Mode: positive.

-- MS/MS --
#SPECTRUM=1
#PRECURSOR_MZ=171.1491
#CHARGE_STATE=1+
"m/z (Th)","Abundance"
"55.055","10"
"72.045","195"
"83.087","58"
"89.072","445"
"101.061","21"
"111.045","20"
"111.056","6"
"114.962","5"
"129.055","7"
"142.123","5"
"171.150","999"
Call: Small ions: 89.072 C3H9N2O+, 83.087 C6H11+, 72.045 C3H6NO+. It comes off at 258 s.

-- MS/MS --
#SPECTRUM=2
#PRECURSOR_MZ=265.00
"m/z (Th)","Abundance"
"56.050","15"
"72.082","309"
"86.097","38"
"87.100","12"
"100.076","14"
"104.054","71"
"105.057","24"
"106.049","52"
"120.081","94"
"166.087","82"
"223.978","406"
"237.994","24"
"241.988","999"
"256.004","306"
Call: Unassigned. It comes off at 248 s.

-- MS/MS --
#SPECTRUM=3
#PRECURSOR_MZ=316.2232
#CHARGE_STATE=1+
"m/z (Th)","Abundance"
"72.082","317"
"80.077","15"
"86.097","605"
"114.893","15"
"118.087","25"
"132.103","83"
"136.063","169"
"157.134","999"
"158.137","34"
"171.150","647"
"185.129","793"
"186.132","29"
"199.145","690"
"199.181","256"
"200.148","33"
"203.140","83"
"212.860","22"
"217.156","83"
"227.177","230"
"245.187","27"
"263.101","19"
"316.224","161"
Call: Small ions: 171.150 C9H19N2O+, 157.134 C8H17N2O+, 132.103 C6H14NO2+, 86.097 C5H12N+, 72.082 C4H10N+. Commonly read as 86.097 (leucine or isoleucine immonium), though other structures fit. It comes off at 262 s.

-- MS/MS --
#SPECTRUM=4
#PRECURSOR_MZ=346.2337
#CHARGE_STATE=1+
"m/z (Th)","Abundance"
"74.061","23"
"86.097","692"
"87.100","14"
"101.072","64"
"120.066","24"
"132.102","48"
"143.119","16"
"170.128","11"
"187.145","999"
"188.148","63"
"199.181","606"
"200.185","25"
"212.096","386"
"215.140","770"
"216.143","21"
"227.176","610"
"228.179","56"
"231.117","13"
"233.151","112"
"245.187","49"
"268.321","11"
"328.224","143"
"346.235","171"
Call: Small ions: 101.072 C4H9N2O+, 86.097 C5H12N+. Commonly read as 86.097 (leucine or isoleucine immonium), though other structures fit. It comes off at 255 s.

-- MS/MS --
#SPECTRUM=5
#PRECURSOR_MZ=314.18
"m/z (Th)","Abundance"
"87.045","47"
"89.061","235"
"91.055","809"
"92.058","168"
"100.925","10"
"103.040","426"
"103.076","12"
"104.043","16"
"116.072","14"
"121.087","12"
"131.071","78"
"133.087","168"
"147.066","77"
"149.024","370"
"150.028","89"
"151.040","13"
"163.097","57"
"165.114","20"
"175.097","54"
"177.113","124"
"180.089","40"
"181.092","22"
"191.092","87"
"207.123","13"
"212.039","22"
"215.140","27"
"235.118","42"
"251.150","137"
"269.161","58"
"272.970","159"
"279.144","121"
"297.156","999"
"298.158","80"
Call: Likely magnesium adduct ion: MgC12H26N4O4+. Estimated probability 0.51. It comes off at 252 s.

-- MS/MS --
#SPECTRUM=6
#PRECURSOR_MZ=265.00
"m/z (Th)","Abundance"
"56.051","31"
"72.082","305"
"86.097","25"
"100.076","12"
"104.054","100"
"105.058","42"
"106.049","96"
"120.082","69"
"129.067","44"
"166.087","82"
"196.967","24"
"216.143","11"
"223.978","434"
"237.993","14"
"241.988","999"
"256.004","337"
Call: No annotation. It comes off at 258 s.

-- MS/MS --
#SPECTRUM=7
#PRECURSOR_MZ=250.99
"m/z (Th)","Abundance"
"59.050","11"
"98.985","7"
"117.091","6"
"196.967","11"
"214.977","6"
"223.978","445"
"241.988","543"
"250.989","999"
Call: Reads as inorganic or metal-containing ion. Estimated probability 0.80. It comes off at 255 s.

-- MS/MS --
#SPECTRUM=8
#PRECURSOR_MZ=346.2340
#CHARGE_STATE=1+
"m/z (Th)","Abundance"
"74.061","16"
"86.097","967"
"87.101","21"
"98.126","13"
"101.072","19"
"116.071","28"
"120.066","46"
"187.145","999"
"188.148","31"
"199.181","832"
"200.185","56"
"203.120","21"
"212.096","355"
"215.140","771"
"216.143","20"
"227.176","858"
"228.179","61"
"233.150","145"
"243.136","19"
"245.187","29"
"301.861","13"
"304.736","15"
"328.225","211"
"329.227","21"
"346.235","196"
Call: Small ions: 86.097 C5H12N+. Commonly read as 86.097 (leucine or isoleucine immonium), though other structures fit. It comes off at 266 s.

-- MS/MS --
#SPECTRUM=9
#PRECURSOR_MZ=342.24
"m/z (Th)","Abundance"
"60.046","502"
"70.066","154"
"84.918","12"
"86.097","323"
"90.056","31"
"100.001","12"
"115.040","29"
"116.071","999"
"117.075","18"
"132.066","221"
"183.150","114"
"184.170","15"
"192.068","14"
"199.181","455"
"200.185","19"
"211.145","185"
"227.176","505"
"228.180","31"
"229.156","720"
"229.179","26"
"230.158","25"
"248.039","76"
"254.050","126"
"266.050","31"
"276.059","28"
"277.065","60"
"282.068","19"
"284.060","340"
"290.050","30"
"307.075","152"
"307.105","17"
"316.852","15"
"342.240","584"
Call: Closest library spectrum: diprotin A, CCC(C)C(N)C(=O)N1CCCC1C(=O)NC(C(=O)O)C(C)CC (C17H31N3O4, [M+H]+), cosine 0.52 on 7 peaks; too weak to name it. Small ions: 132.066 C5H10NO3+, 116.071 C5H10NO2+, 86.097 C5H12N+. Commonly read as 86.097 (leucine or isoleucine immonium), though other structures fit. It comes off at 262 s.

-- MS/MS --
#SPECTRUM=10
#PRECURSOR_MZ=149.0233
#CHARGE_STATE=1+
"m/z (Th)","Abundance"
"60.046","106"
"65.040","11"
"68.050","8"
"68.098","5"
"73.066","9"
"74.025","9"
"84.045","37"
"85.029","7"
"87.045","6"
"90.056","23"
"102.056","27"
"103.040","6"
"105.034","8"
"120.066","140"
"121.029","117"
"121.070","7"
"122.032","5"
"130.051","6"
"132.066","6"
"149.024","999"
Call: Small ions: 102.056 C4H8NO2+, 85.029 C4H5O2+, 84.045 C4H6NO+, 74.025 C2H4NO2+, 65.040 C5H5+. Commonly read as 84.045 (glutamate or glutamine fragment), though other structures fit. It comes off at 252 s.

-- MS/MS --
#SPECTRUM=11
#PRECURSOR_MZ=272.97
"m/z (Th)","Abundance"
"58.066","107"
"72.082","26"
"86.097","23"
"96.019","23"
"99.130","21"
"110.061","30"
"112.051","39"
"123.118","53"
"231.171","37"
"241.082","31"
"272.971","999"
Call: No confident match or formula. It comes off at 249 s.

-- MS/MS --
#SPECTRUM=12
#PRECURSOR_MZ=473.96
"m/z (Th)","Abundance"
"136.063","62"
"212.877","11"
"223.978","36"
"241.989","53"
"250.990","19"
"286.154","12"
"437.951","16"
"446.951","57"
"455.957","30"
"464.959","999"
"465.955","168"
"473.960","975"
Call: Reads as inorganic or metal-containing ion. Estimated probability 0.80. It comes off at 267 s.

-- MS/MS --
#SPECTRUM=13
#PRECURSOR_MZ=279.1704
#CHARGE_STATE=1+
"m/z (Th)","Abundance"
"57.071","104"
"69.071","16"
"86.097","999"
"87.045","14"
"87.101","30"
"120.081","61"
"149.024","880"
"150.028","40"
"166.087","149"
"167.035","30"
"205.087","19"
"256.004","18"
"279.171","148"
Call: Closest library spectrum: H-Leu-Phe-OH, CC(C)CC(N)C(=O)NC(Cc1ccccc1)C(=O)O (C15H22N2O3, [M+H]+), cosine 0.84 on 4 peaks; too weak to name it. Small ions: 120.081 C8H10N+, 86.097 C5H12N+. Commonly read as 86.097 (leucine or isoleucine immonium), though other structures fit. It comes off at 261 s.

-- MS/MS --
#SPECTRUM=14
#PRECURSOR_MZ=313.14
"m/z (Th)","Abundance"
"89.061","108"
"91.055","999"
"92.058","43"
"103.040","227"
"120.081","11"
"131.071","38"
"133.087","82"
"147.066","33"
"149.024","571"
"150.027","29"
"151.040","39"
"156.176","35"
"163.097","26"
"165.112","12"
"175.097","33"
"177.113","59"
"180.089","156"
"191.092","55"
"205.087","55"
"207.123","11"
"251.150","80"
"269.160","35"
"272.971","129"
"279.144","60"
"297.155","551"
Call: Small ions: 133.087 C6H13O3+, 103.040 C4H7O3+, 91.055 C7H7+, 89.061 C4H9O2+. Commonly read as 91.055 (benzyl or tropylium), though other structures fit. It comes off at 247 s.

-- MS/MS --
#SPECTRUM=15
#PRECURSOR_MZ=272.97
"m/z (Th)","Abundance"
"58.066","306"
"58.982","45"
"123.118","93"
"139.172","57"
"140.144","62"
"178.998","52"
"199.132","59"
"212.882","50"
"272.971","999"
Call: Unassigned. It comes off at 261 s.

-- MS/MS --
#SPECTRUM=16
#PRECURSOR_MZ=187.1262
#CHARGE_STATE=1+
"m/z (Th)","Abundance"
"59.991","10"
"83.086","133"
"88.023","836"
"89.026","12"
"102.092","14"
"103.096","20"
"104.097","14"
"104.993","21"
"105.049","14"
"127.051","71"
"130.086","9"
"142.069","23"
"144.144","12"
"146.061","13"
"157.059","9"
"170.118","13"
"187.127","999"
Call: Small ions: 83.086 C6H11+. It comes off at 265 s.

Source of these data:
Source: Avena barbata
Mass spectrometer: Q Exactive
Preparation in this study: Root exudates extracted with methanol; LC-MS/MS on Q Exactive in positive ionization mode.
Setting: hydroponic culture
Time: 9 weeks
Method: positive mode, MS/MS, Q Exactive
Extract: methanol
Material: root exudate
Title: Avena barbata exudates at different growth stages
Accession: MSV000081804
